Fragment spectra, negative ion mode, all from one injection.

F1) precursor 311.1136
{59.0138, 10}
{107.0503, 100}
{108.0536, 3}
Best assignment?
Likely formula C15H20O7 ([M-H]-, ion C15H19O7-). Energy setting: 27.5.

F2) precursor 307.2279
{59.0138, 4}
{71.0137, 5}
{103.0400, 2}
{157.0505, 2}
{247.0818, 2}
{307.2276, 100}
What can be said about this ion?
Ion formula probably C19H31O3-. Energy setting: 27.5.

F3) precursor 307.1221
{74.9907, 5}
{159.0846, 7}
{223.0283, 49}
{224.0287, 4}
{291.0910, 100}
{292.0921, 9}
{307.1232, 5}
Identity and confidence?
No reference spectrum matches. Ranked ion formulas (unconfirmed): C13H23O6S- 0.66; C16H20ClN2O2- 0.34. The first would be C13H24O6S as [M-H]-. Energy setting: 27.5.

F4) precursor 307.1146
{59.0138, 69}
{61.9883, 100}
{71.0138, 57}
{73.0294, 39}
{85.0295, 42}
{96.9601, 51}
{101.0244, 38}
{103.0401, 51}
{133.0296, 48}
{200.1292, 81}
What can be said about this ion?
Ion formula probably C11H19N2O8-. Energy setting: 27.5.

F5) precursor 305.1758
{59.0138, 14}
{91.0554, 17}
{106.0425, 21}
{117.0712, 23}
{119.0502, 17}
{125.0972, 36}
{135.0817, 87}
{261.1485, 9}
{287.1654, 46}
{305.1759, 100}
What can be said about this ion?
Tentatively CC=C1C(=O)C=CC1CCC(=O)CCCCCCCC(=O)O or a related isomer (C18H26O4, [M-H]-). Likely class: Fatty Acyls. Energy setting: 27.5.
Ranked candidates for C18H26O4 [M-H]-: CC=C1C(=O)C=CC1CCC(=O)CCCCCCCC(=O)O, p=15% | other, p=85%

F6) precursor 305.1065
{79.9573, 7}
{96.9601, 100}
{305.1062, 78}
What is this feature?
Likely formula C13H22O6S ([M-H]-, ion C13H21O6S-). Energy setting: 27.5.

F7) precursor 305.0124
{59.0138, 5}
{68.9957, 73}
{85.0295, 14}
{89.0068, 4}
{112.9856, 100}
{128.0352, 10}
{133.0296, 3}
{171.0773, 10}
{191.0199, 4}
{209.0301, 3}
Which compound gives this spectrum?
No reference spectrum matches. Formula: undetermined. By mass alone: 85.0295 C4H5O2-, 59.0138 C2H3O2-. Energy setting: 27.5.

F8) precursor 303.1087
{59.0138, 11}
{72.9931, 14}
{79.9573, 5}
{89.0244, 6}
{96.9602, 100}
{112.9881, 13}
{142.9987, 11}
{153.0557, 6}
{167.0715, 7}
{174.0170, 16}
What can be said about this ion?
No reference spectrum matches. Formula: undetermined. By mass alone: 153.0557 C8H9O3-, 142.9987 C5H3O5-, 89.0244 C3H5O3-, 72.9931 C2HO3-, 59.0138 C2H3O2-. Energy setting: 27.5.

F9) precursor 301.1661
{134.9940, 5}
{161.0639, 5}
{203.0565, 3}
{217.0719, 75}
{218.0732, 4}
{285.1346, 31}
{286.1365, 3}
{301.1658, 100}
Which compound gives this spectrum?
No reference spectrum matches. Ranked ion formulas (unconfirmed): C15H25O6- 0.82. The first would be C15H26O6 as [M-H]-. Energy setting: 27.5.

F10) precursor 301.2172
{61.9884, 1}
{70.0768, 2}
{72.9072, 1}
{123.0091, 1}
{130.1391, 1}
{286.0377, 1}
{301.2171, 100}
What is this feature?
Ion formula probably C20H29O2-. Energy setting: 27.5.

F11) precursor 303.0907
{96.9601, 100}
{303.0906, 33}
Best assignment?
Likely formula C13H20O6S ([M-H]-, ion C13H19O6S-). Energy setting: 27.5.

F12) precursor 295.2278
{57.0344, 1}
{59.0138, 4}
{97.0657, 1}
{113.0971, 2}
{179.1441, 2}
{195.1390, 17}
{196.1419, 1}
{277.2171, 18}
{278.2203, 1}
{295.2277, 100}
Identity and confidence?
Composition C18H31O3-; not identified further. Likely class: Fatty Acyls. Energy setting: 27.5.

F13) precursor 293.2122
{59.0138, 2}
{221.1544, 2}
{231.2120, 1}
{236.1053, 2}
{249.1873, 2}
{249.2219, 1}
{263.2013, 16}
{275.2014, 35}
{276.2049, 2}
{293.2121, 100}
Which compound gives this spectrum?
Composition C18H29O3-; not identified further. Energy setting: 27.5.

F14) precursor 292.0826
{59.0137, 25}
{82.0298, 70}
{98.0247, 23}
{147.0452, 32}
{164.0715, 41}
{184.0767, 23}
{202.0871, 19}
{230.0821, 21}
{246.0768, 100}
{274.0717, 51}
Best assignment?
Composition C14H14NO6-; not identified further. Likely class: Carboxylic acids and derivatives. Energy setting: 27.5.

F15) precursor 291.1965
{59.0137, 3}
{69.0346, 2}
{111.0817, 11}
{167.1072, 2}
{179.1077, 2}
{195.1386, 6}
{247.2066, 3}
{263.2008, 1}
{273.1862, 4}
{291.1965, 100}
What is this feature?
Likely formula C18H28O3 ([M-H]-, ion C18H27O3-). Likely class: Fatty Acyls. Energy setting: 27.5.

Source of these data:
Source given for the study: Melia azedarach
MS platform: Q Exactive
Project: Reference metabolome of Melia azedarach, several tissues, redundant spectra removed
